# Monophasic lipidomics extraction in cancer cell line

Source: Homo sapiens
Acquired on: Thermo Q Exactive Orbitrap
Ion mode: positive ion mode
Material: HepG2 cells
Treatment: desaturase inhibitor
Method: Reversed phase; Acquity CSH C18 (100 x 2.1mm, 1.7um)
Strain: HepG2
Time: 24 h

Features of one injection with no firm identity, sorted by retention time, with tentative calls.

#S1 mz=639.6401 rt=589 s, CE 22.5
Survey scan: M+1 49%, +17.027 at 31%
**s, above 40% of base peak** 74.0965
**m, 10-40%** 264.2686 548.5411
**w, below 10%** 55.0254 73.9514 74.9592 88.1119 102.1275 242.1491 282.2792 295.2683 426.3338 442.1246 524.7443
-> By mass alone: 88.1119 C5H14N+, 74.0965 C4H12N+. Candidate ion formulas, none certain: C40H83N2O3+ (score 0.40, explains 55%).

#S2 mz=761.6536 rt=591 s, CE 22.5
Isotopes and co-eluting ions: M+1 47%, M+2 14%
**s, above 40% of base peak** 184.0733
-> Ion C43H90N2O6P+, likely [M+H]+ of C43H89N2O6P; structure open. Confidence 0.88.
Peak assignments: 184.0733 C5H15NO4P+

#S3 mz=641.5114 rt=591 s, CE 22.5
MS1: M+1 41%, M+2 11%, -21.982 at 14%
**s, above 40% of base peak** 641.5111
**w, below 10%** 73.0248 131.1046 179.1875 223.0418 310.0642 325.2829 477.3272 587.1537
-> Ion formula C39H70NaO5+; adduct and structure open. This ion alone may not settle the call.

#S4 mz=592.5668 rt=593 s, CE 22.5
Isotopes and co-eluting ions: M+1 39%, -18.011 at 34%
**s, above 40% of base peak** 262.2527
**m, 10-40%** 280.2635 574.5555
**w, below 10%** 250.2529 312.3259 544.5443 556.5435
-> Likely the lipid Cer 38:2;O2 (C38H73NO3, [M+H]+). Confidence 0.70.
Peak assignments: 250.2529 C17H32N+ | 262.2527 C18H32N+ | 280.2635 C18H34NO+ | 556.5435 C38H70NO+ (loss of 2 H2O) | 574.5555 C38H72NO2+ (loss of H2O)

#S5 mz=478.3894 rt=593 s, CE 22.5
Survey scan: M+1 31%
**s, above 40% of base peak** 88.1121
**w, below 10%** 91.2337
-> Ion formula C29H52NO4+; adduct and structure open. Confidence 0.97.
Peak assignments: 88.1121 C5H14N+

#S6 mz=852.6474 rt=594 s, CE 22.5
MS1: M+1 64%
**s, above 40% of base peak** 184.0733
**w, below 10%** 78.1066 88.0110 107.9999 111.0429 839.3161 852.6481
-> Ion formula probably C49H91NO8P+. Class: Glycerophospholipids. Confidence 0.83.
Peak assignments: 184.0733 C5H15NO4P+ | 852.6481 precursor

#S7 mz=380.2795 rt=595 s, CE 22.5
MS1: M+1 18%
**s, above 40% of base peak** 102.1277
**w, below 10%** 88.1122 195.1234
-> Ion formula probably C22H38NO4+. A better scan would help confirm this. Confidence 0.84.
Peak assignments: 102.1277 C6H16N+

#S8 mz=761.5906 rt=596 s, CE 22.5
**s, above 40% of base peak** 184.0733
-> Likely the lipid PC 34:1 (C42H82NO8P, [M+H]+). What was isolated is the M+1 isotope of that ion. Confidence 0.88. The spectrum may be mixed.

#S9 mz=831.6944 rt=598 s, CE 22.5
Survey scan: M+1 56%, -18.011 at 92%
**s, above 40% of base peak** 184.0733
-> Ion C47H96N2O7P+, likely [M+H]+ of C47H95N2O7P; structure open. Confidence 0.72.
Peak assignments: 184.0733 C5H15NO4P+

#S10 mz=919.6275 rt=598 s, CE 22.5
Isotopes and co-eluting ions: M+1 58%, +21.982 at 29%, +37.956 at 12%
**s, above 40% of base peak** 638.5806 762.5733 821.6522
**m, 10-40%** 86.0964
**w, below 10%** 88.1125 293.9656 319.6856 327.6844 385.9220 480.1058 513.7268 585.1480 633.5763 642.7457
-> Precursor loses H3PO4 to 821.6522. By mass alone: 88.1125 C5H14N+, 86.0964 C5H12N+.

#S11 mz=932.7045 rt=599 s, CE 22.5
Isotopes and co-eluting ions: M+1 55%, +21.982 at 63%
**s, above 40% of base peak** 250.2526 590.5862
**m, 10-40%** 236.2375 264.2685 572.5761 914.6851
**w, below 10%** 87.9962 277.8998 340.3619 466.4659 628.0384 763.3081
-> Tentatively the lipid Hex2Cer 39:1;O2 (C51H97NO13, [M+H]+). Confidence 0.56.
Peak assignments: 236.2375 C16H30N+ | 250.2526 C17H32N+ | 264.2685 C18H34N+ | 572.5761 C39H74NO+ | 590.5862 C39H76NO2+

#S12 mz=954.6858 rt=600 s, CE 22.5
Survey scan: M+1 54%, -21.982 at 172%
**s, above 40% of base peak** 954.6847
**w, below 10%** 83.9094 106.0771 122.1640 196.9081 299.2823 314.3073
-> Ion formula C51H97NNaO13+; adduct and structure open. This ion alone may not settle the call.

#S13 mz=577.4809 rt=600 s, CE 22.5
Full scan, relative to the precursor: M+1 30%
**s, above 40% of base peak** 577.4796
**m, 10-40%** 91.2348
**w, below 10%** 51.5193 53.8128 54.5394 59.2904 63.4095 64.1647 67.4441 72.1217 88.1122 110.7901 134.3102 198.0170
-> Ion formula C34H66NaO5+; adduct and structure open. This ion alone may not settle the call.

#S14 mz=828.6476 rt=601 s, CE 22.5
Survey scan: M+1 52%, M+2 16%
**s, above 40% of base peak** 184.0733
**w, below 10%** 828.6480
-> Ion C47H91NO8P+, likely [M+H]+ of C47H90NO8P; structure open. A better scan would help confirm this. Confidence 0.80.
Peak assignments: 184.0733 C5H15NO4P+ | 828.6480 precursor

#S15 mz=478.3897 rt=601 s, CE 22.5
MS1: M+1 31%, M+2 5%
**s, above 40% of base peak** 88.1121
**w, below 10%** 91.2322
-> Ion formula C29H52NO4+; adduct and structure open. A better scan would help confirm this. Confidence 0.95.
Peak assignments: 88.1121 C5H14N+

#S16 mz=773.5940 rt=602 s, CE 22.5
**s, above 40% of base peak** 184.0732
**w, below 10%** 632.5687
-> Ion formula probably C43H83NO8P+. The spectrum may be mixed.

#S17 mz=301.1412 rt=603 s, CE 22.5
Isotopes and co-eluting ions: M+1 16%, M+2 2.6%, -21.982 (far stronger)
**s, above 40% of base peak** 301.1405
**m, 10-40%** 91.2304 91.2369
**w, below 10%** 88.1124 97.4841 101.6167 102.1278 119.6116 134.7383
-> Ion formula probably C16H22NaO4+. A better scan would help confirm this.

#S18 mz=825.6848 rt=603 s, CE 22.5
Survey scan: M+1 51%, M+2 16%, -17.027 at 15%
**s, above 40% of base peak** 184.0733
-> Ion C48H94N2O6P+, likely [M+H]+ of C48H93N2O6P; structure open. Class: Sphingolipids. Confidence 0.78.
Peak assignments: 184.0733 C5H15NO4P+

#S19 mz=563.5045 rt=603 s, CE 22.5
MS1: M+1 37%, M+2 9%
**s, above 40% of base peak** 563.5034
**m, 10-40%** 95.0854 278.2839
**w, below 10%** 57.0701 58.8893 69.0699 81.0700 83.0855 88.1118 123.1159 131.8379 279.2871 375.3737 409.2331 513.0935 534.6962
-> Ion formula probably C36H67O4+. The call may need more than this one scan.
